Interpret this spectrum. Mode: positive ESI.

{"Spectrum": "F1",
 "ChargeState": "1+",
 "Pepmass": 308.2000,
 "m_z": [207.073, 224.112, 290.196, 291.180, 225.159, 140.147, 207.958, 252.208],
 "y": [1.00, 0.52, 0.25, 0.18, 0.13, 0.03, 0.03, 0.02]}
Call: Best ion formula, uncertain: C21H26NO+. This scan alone may not settle the call. Much of the strong signal is not assigned to this ion. Elutes at 10.9 min.

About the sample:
Sample origin: Homo sapiens
Acquired on: LTQ Orbitrap Velos
Study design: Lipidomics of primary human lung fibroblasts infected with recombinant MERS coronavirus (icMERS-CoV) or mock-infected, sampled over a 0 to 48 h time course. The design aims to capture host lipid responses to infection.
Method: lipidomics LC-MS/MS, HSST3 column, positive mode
Material: primary lung fibroblasts
Treatment: mock infection (control)
Time: 36 h
Study: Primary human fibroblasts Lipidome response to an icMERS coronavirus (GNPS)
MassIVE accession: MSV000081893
